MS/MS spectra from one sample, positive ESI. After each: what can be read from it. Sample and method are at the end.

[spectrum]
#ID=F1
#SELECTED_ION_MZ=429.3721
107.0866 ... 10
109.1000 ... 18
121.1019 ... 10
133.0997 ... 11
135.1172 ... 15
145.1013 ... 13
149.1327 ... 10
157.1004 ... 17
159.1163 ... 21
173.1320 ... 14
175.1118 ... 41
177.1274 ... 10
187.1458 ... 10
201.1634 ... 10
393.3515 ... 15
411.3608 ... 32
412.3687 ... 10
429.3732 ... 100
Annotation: Tentatively CCC(CCC(C)C1CCC2C3C(=O)C=C4CC(O)CCC4(C)C3CCC12C)C(C)C or a related isomer (C29H48O2, [M+H]+). Likely class: Steroids and steroid derivatives. Retention 519 s.
Structure candidates for C29H48O2 [M+H]+, most likely first: CCC(CCC(C)C1CCC2C3C(=O)C=C4CC(O)CCC4(C)C3CCC12C)C(C)C (24%) | 6alpha-hydroxystigmast-4-en-3-one, CCC(CCC(C)C1CCC2C3CC(O)C4=CC(=O)CCC4(C)C3CCC12C)C(C)C (10%) | CCC(CCC(C)C1CCC2C3C(C=O)=C4CC(O)CCC4(C)C3CCC12C)C(C)C (5%) | none of these (61%)
Peaks: 412.3687: C29H48O+• | 411.3608: C29H47O+ | 393.3515: C29H45+ | 201.1634: C15H21+ | 177.1274: C12H17O+ | 175.1118: C12H15O+ | 173.1320: C13H17+ | 159.1163: C12H15+ | 157.1004: C12H13+ | 149.1327: C11H17+ | 145.1013: C11H13+ | 135.1172: C10H15+ | 121.1019: C9H13+

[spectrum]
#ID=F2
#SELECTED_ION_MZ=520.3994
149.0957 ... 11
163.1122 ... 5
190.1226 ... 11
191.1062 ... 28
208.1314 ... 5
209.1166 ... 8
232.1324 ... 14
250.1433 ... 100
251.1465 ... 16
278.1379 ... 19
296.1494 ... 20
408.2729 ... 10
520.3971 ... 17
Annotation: Candidate ion formulas, none certain: C31H54NO5+, score 0.87. Assuming C31H54NO5+: fragments: 408.2729 C23H38NO5+, 296.1494 C15H22NO5+, 278.1379 C15H20NO4+, 250.1433 C14H20NO3+, 232.1324 C14H18NO2+, 209.1166 C12H17O3+, 191.1062 C12H15O2+, 190.1226 C12H16NO+, 163.1122 C11H15O+, 149.0957 C10H13O+. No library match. Retention 524 s.

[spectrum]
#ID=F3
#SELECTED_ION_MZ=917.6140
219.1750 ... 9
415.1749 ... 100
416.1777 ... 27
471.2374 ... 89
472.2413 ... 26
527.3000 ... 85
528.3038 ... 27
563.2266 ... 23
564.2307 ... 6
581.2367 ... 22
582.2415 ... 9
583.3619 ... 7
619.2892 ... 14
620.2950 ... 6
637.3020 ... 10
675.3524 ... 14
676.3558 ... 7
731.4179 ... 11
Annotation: Tentatively CC(C)(C)c1cc(CCC(=O)OCC(CO)(COC(=O)CCc2cc(C(C)(C)C)c(O)c(C(C)(C)C)c2)COC(=O)CCc2cc(C(C)(C)C)c(O)c(C(C)(C)C)c2)cc(C(C)(C)C)c1O (C56H84O10, [M+H]+). A better scan would help confirm this. Retention 524 s.
Structure candidates for C56H84O10 [M+H]+, most likely first: CC(C)(C)c1cc(CCC(=O)OCC(CO)(COC(=O)CCc2cc(C(C)(C)C)c(O)c(C(C)(C)C)c2)COC(=O)CCc2cc(C(C)(C)C)c(O)c(C(C)(C)C)c2)cc(C(C)(C)C)c1O (60%) | none of these (40%)
Peaks: 731.4179: C44H59O9+ | 675.3524: C40H51O9+ | 637.3020: C36H45O10+ | 619.2892: C36H43O9+ | 583.3619: C35H51O7+ | 581.2367: C32H37O10+ | 563.2266: C32H35O9+ | 527.3000: C31H43O7+ | 471.2374: C27H35O7+ | 415.1749: C23H27O7+ | 219.1750: C15H23O+

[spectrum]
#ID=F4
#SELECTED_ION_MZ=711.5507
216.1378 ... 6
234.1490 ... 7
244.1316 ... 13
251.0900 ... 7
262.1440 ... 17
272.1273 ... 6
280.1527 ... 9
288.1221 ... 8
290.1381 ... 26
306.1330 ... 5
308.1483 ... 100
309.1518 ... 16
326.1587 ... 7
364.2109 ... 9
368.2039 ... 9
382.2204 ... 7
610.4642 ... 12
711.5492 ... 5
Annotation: Candidate ion formulas, none certain: C40H75N2O8+, score 0.44. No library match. Retention 527 s.

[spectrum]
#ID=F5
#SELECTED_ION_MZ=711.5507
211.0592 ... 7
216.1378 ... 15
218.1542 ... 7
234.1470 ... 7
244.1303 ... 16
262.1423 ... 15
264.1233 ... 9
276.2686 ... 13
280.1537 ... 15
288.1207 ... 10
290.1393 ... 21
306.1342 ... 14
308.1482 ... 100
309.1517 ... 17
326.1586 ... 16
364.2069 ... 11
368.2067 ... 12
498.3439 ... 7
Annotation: Candidate ion formulas, none certain: C40H75N2O8+, score 0.29. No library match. Retention 528 s.

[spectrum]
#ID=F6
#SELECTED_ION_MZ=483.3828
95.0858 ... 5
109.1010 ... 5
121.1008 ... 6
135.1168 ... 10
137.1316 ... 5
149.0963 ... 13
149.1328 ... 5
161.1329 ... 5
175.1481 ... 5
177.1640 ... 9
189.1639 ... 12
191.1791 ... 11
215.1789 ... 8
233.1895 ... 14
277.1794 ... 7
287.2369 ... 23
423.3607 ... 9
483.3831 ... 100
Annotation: Tentatively CC(=O)OC1CCC2(C)C(CCC3(C)C2C(=O)C=C2C4C(C)C(C)CCC4(C)CCC23C)C1(C)C or a related isomer (C32H50O3, [M+H]+). Likely class: Prenol lipids. Retention 530 s.
Structure candidates for C32H50O3 [M+H]+, most likely first: CC(=O)OC1CCC2(C)C(CCC3(C)C2C(=O)C=C2C4C(C)C(C)CCC4(C)CCC23C)C1(C)C (17%) | CC(=O)OC1CCC2(C)C(CCC3(C)C2C(=O)C=C2C4CC(C)(C)CCC4(C)CCC23C)C1(C)C (9%) | CC(=O)OC1CCC2(C)C3=CC(=O)C4C5CC(C)(C)CCC5(C)CCC4(C)C3(C)CCC2C1(C)C (4%) | CC(=O)OC1CCC2(C)C(CCC3(C)C2C(=O)C=C2C4C(C(C)C)CCC4(C)CCC23C)C1(C)C (4%) | none of these (66%)
Peaks: 483.3831: C32H51O3+ (precursor) | 423.3607: C30H47O+ | 287.2369: C20H31O+ | 277.1794: C17H25O3+ | 233.1895: C16H25O+ | 215.1789: C16H23+ | 191.1791: C14H23+ | 189.1639: C14H21+ | 177.1640: C13H21+ | 175.1481: C13H19+ | 161.1329: C12H17+ | 149.1328: C11H17+ | 149.0963: C10H13O+ | 137.1316: C10H17+ | 135.1168: C10H15+ | 121.1008: C9H13+ | 109.1010: C8H13+ | 95.0858: C7H11+

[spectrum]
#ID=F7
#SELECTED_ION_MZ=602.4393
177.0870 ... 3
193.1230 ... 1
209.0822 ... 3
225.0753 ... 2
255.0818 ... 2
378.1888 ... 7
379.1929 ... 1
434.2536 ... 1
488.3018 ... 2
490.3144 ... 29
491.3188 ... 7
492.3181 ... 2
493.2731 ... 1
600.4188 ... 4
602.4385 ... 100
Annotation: Tentative composition C34H61NNaO6+. Likely class: Benzene and substituted derivatives. Retention 531 s.
Peaks: 602.4385: C34H61NNaO6+ (precursor) | 490.3144: C26H45NNaO6+ | 378.1888: C18H29NNaO6+ | 225.0753: C11H13O5+ | 193.1230: C12H17O2+

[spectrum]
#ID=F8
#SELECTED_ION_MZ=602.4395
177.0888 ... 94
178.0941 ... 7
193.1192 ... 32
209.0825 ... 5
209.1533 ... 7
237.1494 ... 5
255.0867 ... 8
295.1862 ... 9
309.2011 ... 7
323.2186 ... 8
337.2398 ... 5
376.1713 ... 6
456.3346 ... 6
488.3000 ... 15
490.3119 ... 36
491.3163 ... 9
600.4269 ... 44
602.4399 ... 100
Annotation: Tentative composition C34H61NNaO6+. A better scan would help confirm this. Retention 533 s.
Peaks: 602.4399: C34H61NNaO6+ (precursor) | 490.3119: C26H45NNaO6+ | 488.3000: C26H43NNaO6+ | 376.1713: C18H27NNaO6+ | 323.2186: C17H32NaO4+ | 295.1862: C15H28NaO4+ | 255.0867: C12H15O6+ | 237.1494: C14H21O3+ | 209.1533: C13H21O2+ | 193.1192: C10H18NaO2+ | 177.0888: C9H14NaO2+

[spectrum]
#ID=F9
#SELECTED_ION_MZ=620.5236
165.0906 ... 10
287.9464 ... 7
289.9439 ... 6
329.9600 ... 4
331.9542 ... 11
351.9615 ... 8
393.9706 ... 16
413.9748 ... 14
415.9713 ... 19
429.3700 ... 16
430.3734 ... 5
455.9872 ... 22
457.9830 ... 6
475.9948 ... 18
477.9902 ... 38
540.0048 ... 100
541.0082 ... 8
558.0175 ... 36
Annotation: Composition C38H70NO5+; not identified further. A better scan would help confirm this. Much of the strong signal is not assigned to this ion. Retention 538 s.

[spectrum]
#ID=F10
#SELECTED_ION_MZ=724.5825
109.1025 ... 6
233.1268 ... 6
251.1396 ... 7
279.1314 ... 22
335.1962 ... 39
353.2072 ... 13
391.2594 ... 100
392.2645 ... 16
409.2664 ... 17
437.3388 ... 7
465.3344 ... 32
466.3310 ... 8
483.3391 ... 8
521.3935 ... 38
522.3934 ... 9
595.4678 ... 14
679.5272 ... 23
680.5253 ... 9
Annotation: Neutral losses: C2H7N to 679.5272. Candidate ion formulas, none certain: C39H83NO8P+, score 0.20. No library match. Retention 540 s.

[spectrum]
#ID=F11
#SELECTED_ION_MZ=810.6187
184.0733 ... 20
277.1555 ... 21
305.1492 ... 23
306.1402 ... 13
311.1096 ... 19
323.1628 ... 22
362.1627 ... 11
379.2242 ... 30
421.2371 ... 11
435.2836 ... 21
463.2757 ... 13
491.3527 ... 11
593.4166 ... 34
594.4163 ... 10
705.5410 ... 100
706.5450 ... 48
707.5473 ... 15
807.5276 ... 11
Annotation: Formula: undetermined. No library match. Retention 544 s.

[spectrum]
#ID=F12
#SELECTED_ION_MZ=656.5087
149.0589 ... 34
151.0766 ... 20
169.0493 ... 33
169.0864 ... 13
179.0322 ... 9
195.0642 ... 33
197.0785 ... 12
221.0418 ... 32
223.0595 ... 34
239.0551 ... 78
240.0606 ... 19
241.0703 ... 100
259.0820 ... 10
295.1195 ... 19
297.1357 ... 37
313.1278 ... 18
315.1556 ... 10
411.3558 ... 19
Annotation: Tentative composition C37H70NO8+. Retention 550 s.
Peaks: 313.1278: C15H21O7+ | 259.0820: C11H15O7+ | 241.0703: C11H13O6+ | 239.0551: C11H11O6+ | 223.0595: C11H11O5+ | 195.0642: C10H11O4+ | 169.0864: C9H13O3+ | 169.0493: C8H9O4+ | 149.0589: C9H9O2+

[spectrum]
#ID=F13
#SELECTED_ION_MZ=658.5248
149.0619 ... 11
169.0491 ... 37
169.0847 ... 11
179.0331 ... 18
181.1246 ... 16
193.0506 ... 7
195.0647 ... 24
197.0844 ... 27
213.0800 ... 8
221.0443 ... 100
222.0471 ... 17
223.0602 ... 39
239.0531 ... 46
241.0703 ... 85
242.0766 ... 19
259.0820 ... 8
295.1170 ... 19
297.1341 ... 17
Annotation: Tentative composition C37H72NO8+. Retention 552 s.
Peaks: 297.1341: C15H21O6+ | 295.1170: C15H19O6+ | 259.0820: C11H15O7+ | 241.0703: C11H13O6+ | 223.0602: C11H11O5+ | 221.0443: C11H9O5+ | 197.0844: C13H11NO+• | 195.0647: C10H11O4+ | 179.0331: C9H7O4+ | 169.0491: C8H9O4+

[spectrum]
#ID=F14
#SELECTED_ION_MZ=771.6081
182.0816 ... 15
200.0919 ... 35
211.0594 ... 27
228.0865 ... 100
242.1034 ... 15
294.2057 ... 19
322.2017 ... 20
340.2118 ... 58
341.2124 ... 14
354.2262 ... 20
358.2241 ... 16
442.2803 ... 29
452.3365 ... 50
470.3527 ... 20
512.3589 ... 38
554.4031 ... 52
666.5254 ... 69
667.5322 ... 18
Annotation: C43H83N2O9+; most likely C43H79NO9 as [M+NH4]+. No structure assigned. Retention 554 s.
Peaks: 554.4031: C31H56NO7+ | 512.3589: C28H50NO7+ | 452.3365: C26H46NO5+ | 442.2803: C23H40NO7+ | 358.2241: C21H30N2O3+• | 354.2262: C19H32NO5+ | 340.2118: C18H30NO5+ | 322.2017: C18H28NO4+ | 294.2057: C17H28NO3+ | 228.0865: C10H14NO5+ | 211.0594: C10H11O5+ | 200.0919: C9H14NO4+ | 182.0816: C9H12NO3+

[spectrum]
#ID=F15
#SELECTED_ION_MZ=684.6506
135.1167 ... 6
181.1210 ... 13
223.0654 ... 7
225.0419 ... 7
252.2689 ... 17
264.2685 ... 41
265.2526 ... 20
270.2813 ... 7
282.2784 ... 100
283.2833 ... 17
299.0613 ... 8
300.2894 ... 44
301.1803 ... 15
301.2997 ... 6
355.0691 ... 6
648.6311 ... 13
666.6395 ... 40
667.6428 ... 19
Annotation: Tentatively the lipid Cer 42:0;O4 (C42H85NO5, [M+H]+). Retention 556 s.
Peaks: 666.6395: C42H84NO4+ | 648.6311: C42H82NO3+ | 300.2894: C18H38NO2+ | 282.2784: C18H36NO+ | 265.2526: C18H33O+ | 264.2685: C18H34N+ | 252.2689: C17H34N+ | 135.1167: C10H15+

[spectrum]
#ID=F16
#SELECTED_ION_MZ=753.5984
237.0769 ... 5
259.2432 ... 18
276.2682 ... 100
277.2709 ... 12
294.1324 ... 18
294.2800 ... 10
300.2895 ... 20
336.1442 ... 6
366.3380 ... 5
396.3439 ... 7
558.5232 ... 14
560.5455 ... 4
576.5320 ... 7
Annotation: Probably HexCer 37:4;O2, C43H77NO8, as [M+NH4]+. Retention 556 s.
Peaks: 576.5320: C37H70NO3+ | 558.5232: C37H68NO2+ | 366.3380: C23H44NO2+ | 336.1442: C17H22NO6+ | 300.2895: C18H38NO2+ | 294.2800: C19H36NO+ | 294.1324: C15H20NO5+ | 276.2682: C19H34N+

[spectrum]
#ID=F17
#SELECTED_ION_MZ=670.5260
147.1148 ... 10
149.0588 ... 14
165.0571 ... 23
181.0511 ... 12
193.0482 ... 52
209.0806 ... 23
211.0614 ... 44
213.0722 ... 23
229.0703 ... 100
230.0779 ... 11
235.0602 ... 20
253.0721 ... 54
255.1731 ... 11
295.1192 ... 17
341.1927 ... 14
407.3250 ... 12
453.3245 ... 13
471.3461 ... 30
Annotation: Tentative composition C38H72NO8+. A better scan would help confirm this. Retention 557 s.

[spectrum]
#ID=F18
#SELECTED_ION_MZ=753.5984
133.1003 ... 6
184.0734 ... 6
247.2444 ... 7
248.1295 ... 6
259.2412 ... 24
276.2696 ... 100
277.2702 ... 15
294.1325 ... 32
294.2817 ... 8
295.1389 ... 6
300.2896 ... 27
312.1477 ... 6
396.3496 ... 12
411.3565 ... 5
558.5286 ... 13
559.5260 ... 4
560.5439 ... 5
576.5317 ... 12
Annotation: Probably HexCer 37:4;O2, C43H77NO8, as [M+NH4]+. Retention 558 s.
Peaks: 576.5317: C37H70NO3+ | 559.5260: C41H67+ | 411.3565: C24H47N2O3+ | 396.3496: C27H44N2+• | 300.2896: C18H38NO2+ | 294.1325: C15H20NO5+ | 276.2696: C19H34N+ | 259.2412: C19H31+ | 133.1003: C10H13+

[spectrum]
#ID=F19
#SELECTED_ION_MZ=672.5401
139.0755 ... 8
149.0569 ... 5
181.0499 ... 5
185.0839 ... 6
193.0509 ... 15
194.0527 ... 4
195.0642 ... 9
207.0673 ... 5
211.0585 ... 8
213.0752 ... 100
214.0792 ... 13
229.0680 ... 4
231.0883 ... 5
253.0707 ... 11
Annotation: Tentative composition C38H74NO8+. Retention 560 s.
Peaks: 253.0707: C12H13O6+ | 213.0752: C10H13O5+ | 195.0642: C10H11O4+ | 181.0499: C9H9O4+ | 139.0755: C8H11O2+

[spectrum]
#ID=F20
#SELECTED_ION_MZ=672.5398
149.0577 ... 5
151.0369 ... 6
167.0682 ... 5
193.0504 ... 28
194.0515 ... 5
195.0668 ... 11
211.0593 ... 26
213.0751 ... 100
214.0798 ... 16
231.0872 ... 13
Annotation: Tentative composition C38H74NO8+. Retention 561 s.
Peaks: 231.0872: C10H15O6+ | 213.0751: C10H13O5+ | 211.0593: C10H11O5+ | 195.0668: C13H9NO+•

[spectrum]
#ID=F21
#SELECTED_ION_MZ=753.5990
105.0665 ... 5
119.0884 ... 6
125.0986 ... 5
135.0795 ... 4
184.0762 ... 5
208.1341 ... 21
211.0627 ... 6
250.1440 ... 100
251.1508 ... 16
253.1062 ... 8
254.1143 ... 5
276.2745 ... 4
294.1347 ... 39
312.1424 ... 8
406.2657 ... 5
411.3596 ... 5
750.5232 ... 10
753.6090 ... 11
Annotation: Tentatively the lipid HexCer 37:4;O2 (C43H77NO8, [M+NH4]+). A better scan would help confirm this. Retention 562 s.
Peaks: 411.3596: C24H47N2O3+ | 312.1424: C15H22NO6+ | 294.1347: C15H20NO5+ | 253.1062: C13H17O5+ | 251.1508: C14H21NO3+• | 250.1440: C14H20NO3+ | 208.1341: C12H18NO2+ | 184.0762: C12H10NO+ | 135.0795: C9H11O+ | 105.0665: C3H9N2O2+

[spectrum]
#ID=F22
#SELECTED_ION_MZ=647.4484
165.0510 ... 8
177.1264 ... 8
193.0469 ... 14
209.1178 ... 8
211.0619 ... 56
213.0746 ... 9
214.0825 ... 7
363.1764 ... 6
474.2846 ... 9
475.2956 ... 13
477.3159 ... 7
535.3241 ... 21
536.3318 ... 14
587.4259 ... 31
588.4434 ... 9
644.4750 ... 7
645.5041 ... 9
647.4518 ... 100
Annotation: C36H64NaO8+; most likely C36H64O8 as [M+Na]+. No structure assigned. A better scan would help confirm this. Retention 564 s.
Peaks: 647.4518: C36H64NaO8+ (precursor) | 587.4259: C34H60NaO6+ | 536.3318: C28H49NaO8+• | 535.3241: C28H48NaO8+ | 477.3159: C26H46NaO6+ | 363.1764: C18H28NaO6+ | 214.0825: C10H14O5+• | 213.0746: C10H13O5+ | 209.1178: C12H17O3+ | 193.0469: C8H10NaO4+ | 177.1264: C12H17O+

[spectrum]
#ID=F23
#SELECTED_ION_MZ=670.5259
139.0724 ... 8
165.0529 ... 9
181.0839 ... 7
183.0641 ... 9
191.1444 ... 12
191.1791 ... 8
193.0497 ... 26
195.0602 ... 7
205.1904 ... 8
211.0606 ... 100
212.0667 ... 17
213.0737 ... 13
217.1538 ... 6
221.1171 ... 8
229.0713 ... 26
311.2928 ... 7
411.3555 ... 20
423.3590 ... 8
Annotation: Tentative composition C38H72NO8+. A better scan would help confirm this. Retention 566 s.
Structure candidates for C38H68O8 [M+NH4]+, most likely first: CCCCCCCCCCCCC(O)C1CCC(C(O)CCC2CC(CCCCCC(O)CC3=CC(C)OC3=O)OC(C)(C)O2)O1 (10%) | CCCCCCCCCCCCC(O)C1CCC(C(O)CCCC2OC(C)(C)OC2CCCCCC(O)CC2=CC(C)OC2=O)O1 (9%) | CCCCCCCCCCCCCCC(O)C1CC(O)C(C2CCC(CCCCCC(O)CC3=CC(C)OC3=O)OC(C)(C)O2)O1 (3%) | CCCCCCCCCCCCC1OC(C)(C)OC1CCC(O)C1CCC(CC(O)CCCCCC(O)CC2=CC(C)OC2=O)O1 (3%) | CCCCCCCCCCCCC(O)C1CCC(C(O)CCC(O)C2CCC(CCCCCCC(O)CC3=CC(C)OC3=O)O2)O1 (3%) | none of these (72%)
Peaks: 311.2928: C20H39O2+ | 229.0713: C10H13O6+ | 221.1171: C13H17O3+ | 211.0606: C10H11O5+ | 193.0497: C10H9O4+ | 191.1791: C14H23+ | 183.0641: C9H11O4+

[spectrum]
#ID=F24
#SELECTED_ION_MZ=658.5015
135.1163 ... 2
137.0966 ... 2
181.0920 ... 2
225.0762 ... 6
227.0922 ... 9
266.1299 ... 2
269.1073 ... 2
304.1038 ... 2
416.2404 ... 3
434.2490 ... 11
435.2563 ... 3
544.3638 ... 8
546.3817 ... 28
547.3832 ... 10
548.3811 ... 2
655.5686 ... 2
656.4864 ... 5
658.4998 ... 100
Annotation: Low-mass fragments fit 137.0966 C9H13O+, 135.1163 C10H15+. Formula: undetermined. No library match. Retention 571 s.

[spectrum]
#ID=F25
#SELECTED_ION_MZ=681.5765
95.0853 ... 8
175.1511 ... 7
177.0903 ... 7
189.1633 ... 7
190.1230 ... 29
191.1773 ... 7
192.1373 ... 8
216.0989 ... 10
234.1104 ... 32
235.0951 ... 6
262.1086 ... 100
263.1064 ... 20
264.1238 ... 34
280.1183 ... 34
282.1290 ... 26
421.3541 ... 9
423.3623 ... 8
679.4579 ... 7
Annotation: Low-mass fragments fit 95.0853 C7H11+. Formula: undetermined. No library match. Retention 573 s.

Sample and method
Species: Atta texana
Mass spectrometer: maXis
Extract: dichloromethane-methanol (2:1)
Material: fungus garden
Setting: fungus garden layer D
Method: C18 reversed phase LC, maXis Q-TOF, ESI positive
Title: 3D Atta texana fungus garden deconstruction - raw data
